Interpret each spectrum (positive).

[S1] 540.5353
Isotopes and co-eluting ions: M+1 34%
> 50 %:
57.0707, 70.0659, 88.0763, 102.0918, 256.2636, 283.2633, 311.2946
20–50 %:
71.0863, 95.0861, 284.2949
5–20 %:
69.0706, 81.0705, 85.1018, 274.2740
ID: Composition C34H70NO3+; not identified further. Class: Fatty Acyls. tR 759 s. Collision energy 55.
Peak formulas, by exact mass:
  57.0707: C4H9+
  69.0706: C5H9+
  70.0659: C4H8N+
  71.0863: C5H11+
  81.0705: C6H9+
  85.1018: C6H13+
  88.0763: C4H10NO+
  95.0861: C7H11+
  102.0918: C5H12NO+

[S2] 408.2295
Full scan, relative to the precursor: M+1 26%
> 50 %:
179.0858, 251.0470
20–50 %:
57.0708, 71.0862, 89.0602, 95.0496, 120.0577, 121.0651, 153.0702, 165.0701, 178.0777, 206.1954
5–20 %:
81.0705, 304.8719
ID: Composition C22H35NO4P+; not identified further. This scan alone may not settle the call. tR 760 s. Collision energy 55.
Peak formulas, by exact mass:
  57.0708: C4H9+
  71.0862: C5H11+
  81.0705: C6H9+
  95.0496: C6H7O+
  121.0651: C8H9O+
  153.0702: C12H9+
  165.0701: C13H9+
  178.0777: C14H10+•
  179.0858: C14H11+
  251.0470: C12H12O4P+

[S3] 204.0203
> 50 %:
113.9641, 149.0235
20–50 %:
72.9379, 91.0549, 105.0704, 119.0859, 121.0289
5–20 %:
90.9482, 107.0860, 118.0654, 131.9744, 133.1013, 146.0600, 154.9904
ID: No formula scored well. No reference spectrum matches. tR 757 s. Collision energy 55.

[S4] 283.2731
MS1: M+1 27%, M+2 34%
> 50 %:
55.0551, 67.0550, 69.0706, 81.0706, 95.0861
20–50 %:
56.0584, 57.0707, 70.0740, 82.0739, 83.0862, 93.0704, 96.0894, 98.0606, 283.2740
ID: Low-mass fragments fit 98.0606 C5H8NO+, 95.0861 C7H11+, 83.0862 C6H11+, 81.0706 C6H9+, 69.0706 C5H9+, 67.0550 C5H7+. No formula scored well. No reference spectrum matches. tR 751 s. Collision energy 55.

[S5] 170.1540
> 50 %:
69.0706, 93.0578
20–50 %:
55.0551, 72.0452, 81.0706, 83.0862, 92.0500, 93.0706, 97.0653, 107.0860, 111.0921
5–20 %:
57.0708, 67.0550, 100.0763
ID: Ion C10H20NO+, likely [M+H]+ of C10H19NO; structure open. The spectrum may be mixed. tR 751 s. Collision energy 55.
Peak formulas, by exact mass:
  55.0551: C4H7+
  57.0708: C4H9+
  67.0550: C5H7+
  69.0706: C5H9+
  72.0452: C3H6NO+ (C7H14 lost)
  81.0706: C6H9+ (C4H11NO lost)
  83.0862: C6H11+ (C4H9NO lost)
  93.0706: C7H9+ (C3H11NO lost)
  97.0653: C6H9O+ (C4H11N lost)
  100.0763: C5H10NO+ (C5H10 lost)
  107.0860: C8H11+ (C2H9NO lost)

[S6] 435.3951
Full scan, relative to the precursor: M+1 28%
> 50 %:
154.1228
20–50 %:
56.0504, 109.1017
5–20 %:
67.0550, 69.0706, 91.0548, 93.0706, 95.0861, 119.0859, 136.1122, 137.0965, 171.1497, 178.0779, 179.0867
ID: Low-mass fragments fit 171.1497 C9H19N2O+, 137.0965 C9H13O+, 136.1122 C9H14N+, 119.0859 C9H11+, 109.1017 C8H13+, 95.0861 C7H11+, 93.0706 C7H9+, 91.0548 C7H7+, 69.0706 C5H9+, 67.0550 C5H7+. No formula scored well. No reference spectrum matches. tR 764 s. Collision energy 55.

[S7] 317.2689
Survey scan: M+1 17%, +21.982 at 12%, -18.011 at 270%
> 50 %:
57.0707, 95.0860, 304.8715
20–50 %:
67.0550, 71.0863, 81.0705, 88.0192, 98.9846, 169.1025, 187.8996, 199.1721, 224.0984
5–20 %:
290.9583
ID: Tentative composition C18H37O4+. tR 762 s. Collision energy 55.

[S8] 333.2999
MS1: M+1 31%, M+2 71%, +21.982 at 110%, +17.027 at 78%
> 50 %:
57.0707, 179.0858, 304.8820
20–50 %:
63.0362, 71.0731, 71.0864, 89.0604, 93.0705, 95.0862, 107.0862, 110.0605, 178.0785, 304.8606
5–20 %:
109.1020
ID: Tentatively 2-[2-(2-tridecoxyethoxy)ethoxy]ethanol, CCCCCCCCCCCCCOCCOCCOCCO or a related isomer (C19H40O4, [M+H]+). tR 769 s. Collision energy 55.

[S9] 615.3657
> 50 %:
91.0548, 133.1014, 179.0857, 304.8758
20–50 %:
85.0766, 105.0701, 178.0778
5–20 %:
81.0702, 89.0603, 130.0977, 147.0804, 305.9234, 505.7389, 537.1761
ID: Low-mass fragments fit 133.1014 C10H13+, 130.0977 C5H12N3O+, 105.0701 C8H9+, 91.0548 C7H7+, 89.0603 C4H9O2+, 85.0766 C4H9N2+, 81.0702 C6H9+. No formula scored well. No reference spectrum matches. tR 748 s. Collision energy 55.

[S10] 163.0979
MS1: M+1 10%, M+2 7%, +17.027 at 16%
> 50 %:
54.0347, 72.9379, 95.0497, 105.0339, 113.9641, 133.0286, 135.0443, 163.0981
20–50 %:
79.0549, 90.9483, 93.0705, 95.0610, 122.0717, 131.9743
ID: Composition C8H11N4+; not identified further. Much of the strong signal is not assigned to this ion. tR 761 s. Collision energy 55.

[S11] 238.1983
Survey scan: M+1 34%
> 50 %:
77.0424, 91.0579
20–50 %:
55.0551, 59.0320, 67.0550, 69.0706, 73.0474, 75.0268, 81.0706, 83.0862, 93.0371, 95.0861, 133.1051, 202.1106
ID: No formula scored well. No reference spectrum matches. tR 747 s. Collision energy 55.

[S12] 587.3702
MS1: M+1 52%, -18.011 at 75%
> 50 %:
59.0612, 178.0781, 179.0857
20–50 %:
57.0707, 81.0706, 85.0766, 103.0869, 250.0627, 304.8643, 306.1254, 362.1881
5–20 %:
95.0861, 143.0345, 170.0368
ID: Low-mass fragments fit 143.0345 C6H7O4+, 103.0869 C4H11N2O+, 95.0861 C7H11+, 85.0766 C4H9N2+, 81.0706 C6H9+. No formula scored well. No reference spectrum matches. tR 747 s. Collision energy 55.

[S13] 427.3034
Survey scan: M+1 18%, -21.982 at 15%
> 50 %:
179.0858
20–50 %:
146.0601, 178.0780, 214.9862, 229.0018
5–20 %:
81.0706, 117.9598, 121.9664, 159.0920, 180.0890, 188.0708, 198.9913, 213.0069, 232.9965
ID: Low-mass fragments fit 159.0920 C10H11N2+, 81.0706 C6H9+. No formula scored well. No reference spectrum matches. tR 768 s. Collision energy 55.

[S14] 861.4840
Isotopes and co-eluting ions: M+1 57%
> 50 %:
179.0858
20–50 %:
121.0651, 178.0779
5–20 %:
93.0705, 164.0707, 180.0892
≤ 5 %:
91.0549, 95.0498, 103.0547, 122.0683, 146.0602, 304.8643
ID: Low-mass fragments fit 121.0651 C8H9O+, 93.0705 C7H9+. No formula scored well. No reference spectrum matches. tR 770 s. Collision energy 55.

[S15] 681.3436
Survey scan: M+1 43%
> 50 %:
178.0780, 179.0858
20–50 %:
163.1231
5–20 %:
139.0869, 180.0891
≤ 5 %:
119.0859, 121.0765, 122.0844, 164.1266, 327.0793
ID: Ranked ion formulas (unconfirmed): C35H47ClFN8O3+ 0.50; C34H47FN8O4P+ 0.50. The first would be C35H46ClFN8O3 as [M+H]+. If C35H47ClFN8O3+: peaks explained: 179.0858 C14H11+, 178.0780 C9H9FN3+, 163.1231 C10H15N2+, 139.0869 C7H11N2O+, 119.0859 C9H11+. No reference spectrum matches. tR 764 s. Collision energy 55.

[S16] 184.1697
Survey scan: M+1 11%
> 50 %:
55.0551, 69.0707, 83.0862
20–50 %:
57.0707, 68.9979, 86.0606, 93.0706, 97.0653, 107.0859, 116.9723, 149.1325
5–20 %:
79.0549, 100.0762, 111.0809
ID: Ion C11H22NO+, likely [M+H]+ of C11H21NO; structure open. tR 751 s. Collision energy 55.
Peak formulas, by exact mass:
  55.0551: C4H7+
  57.0707: C4H9+
  69.0707: C5H9+
  79.0549: C6H7+
  83.0862: C6H11+
  86.0606: C4H8NO+ (C7H14 lost)
  93.0706: C7H9+ (C4H13NO lost)
  97.0653: C6H9O+ (C5H13N lost)
  100.0762: C5H10NO+ (C6H12 lost)
  107.0859: C8H11+ (C3H11NO lost)
  111.0809: C7H11O+ (C4H11N lost)
  149.1325: C11H17+ (H2O + NH3 lost)

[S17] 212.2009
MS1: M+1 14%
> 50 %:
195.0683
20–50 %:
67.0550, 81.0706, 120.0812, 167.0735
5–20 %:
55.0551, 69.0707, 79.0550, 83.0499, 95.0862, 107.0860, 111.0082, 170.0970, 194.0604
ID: Tentative composition C13H26NO+. The call may need more than this one scan. Much of the strong signal is not assigned to this ion. tR 758 s. Collision energy 55.

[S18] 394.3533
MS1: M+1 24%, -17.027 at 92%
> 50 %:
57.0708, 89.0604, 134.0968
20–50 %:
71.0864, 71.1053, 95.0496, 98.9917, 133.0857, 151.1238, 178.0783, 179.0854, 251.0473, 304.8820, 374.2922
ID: Tentative composition C21H48NO5+. Another ion of the same compound would help confirm this. tR 762 s. Collision energy 55.

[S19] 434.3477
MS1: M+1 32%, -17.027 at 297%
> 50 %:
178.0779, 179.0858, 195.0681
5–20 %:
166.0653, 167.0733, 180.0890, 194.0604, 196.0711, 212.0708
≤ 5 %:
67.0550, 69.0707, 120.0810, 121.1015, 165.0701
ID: Composition C23H48NO6+; not identified further. Another ion of the same compound would help confirm this. tR 758 s. Collision energy 55.

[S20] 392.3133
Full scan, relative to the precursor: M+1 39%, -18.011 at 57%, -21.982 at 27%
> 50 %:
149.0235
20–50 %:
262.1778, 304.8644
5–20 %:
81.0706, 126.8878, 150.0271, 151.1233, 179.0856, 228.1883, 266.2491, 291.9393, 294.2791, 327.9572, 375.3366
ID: Tentative composition C22H43NNaO3+. Another ion of the same compound would help confirm this. tR 750 s. Collision energy 55.

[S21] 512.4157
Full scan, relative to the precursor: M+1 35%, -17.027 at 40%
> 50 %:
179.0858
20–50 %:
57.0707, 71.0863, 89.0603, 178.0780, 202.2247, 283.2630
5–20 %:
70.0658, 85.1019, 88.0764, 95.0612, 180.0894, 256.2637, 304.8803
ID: Low-mass fragments fit 95.0612 C5H7N2+, 89.0603 C4H9O2+, 88.0764 C4H10NO+, 85.1019 C6H13+, 71.0863 C5H11+, 70.0658 C4H8N+. No formula scored well. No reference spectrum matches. tR 749 s. Collision energy 55.

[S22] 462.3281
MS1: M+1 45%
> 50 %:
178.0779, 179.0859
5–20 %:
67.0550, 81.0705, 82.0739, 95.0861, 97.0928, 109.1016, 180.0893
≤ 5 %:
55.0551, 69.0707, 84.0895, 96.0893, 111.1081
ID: Low-mass fragments fit 109.1016 C8H13+, 95.0861 C7H11+, 81.0705 C6H9+, 67.0550 C5H7+. No formula scored well. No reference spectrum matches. tR 748 s. Collision energy 55.

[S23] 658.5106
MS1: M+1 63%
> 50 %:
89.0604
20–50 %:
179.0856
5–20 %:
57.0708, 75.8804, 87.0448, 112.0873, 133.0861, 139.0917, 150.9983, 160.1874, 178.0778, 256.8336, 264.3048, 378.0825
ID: Tentative composition C33H72NO11+. tR 770 s. Collision energy 55.
Peak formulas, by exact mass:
  57.0708: C4H9+
  87.0448: C4H7O2+
  89.0604: C4H9O2+
  133.0861: C6H13O3+
  178.0778: C14H10+•
  179.0856: C14H11+
Possible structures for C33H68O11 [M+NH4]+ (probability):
  C13-Alcohol-10-ethoxylate, CCCCCCCCCCCCCOCCOCCOCCOCCOCCOCCOCCOCCOCCOCCO (0.11)
  something else (0.89)

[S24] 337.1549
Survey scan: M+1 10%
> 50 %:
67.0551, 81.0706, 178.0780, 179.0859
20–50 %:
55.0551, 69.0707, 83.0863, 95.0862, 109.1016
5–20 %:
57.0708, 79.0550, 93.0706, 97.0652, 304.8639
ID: Tentative composition C20H21N2O3+. The call may need more than this one scan. tR 768 s. Collision energy 55.
Peak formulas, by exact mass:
  55.0551: C4H7+
  57.0708: C4H9+
  67.0551: C5H7+
  69.0707: C5H9+
  79.0550: C6H7+
  81.0706: C6H9+
  83.0863: C6H11+
  93.0706: C7H9+
  95.0862: C7H11+
  97.0652: C6H9O+
  109.1016: C8H13+
  178.0780: C14H10+•
  179.0859: C14H11+
Possible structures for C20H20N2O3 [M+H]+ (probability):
  COc1cc(C=CC(=O)NCCc2c[nH]c3ccccc23)ccc1O (0.35)
  something else (0.65)

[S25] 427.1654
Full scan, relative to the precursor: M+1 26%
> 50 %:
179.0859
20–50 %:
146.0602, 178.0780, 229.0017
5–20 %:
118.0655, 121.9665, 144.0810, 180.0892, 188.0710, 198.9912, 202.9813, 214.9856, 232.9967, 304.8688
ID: [M+H]+ of C26H22N2O4, probably O=C(NC(Cc1c[nH]c2ccccc12)C(=O)O)OCC1c2ccccc2-c2ccccc21. tR 764 s. Collision energy 55.
Peak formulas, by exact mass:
  118.0655: C8H8N+
  144.0810: C10H10N+
  146.0602: C9H8NO+
  178.0780: C14H10+•
  179.0859: C14H11+
  188.0710: C11H10NO2+
Possible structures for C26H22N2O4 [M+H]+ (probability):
  O=C(NC(Cc1c[nH]c2ccccc12)C(=O)O)OCC1c2ccccc2-c2ccccc21 (0.86)
  something else (0.14)

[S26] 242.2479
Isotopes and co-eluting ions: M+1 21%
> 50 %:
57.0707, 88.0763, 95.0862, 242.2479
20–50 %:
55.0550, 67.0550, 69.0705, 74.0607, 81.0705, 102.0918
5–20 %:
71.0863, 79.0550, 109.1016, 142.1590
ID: Tentatively Pentadecanamide, CCCCCCCCCCCCCCC(N)=O or a related isomer (C15H31NO, [M+H]+). tR 752 s. Collision energy 55.
Peak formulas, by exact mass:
  55.0550: C4H7+
  57.0707: C4H9+
  67.0550: C5H7+
  69.0705: C5H9+
  71.0863: C5H11+
  74.0607: C3H8NO+
  79.0550: C6H7+
  81.0705: C6H9+
  88.0763: C4H10NO+
  95.0862: C7H11+
  102.0918: C5H12NO+
  109.1016: C8H13+
  142.1590: C9H20N+
  242.2479: C15H32NO+ (precursor)
Possible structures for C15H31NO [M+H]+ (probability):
  Pentadecanamide, CCCCCCCCCCCCCCC(N)=O (0.27)
  something else (0.73)

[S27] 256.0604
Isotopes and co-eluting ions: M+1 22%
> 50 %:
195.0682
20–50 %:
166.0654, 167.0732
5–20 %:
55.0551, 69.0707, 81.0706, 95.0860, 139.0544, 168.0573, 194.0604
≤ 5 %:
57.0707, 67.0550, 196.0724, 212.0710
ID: Tentative composition C14H10NO4+. tR 757 s. Collision energy 55.
Peak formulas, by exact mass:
  139.0544: C11H7+
  166.0654: C12H8N+ (C2H2O4 lost)
  167.0732: C12H9N+•
  194.0604: C13H8NO+ (CH2O3 lost)
  195.0682: C13H9NO+•
  212.0710: C13H10NO2+ (CO2 lost)

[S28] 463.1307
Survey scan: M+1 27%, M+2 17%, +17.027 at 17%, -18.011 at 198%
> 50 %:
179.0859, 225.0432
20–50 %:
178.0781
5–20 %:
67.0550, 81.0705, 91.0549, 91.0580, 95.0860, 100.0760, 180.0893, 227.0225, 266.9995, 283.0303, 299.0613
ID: Tentative composition C23H22F3N2O3S+. The call may need more than this one scan. tR 758 s. Collision energy 55.
Peak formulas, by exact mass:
  67.0550: C5H7+
  81.0705: C6H9+
  91.0580: C4H11S+
  95.0860: C7H11+
  100.0760: C5H10NO+
  283.0303: C15H9NO3S+•

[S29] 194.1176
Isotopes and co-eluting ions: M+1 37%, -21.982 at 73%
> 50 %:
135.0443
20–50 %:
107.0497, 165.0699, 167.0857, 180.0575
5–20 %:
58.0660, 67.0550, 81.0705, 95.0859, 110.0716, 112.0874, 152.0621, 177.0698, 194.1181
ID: Neutral losses: C3H9N to 135.0443. Low-mass fragments fit 107.0497 C7H7O+, 95.0859 C7H11+, 81.0705 C6H9+, 67.0550 C5H7+. No formula scored well. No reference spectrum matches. tR 770 s. Collision energy 55.

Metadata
Organism or sample type: Bacteroides fragilis
Acquired on: Thermo Q-Exactive HF
Method: Fmoc-derivatization-LC-HRMS
Time: 24 h
Strain: ATCC 25285
Treatment: 13C-labelled inulin tracer
Material: microbial cells
Run details: sample source: Bacteroides fragilis cells
Dataset: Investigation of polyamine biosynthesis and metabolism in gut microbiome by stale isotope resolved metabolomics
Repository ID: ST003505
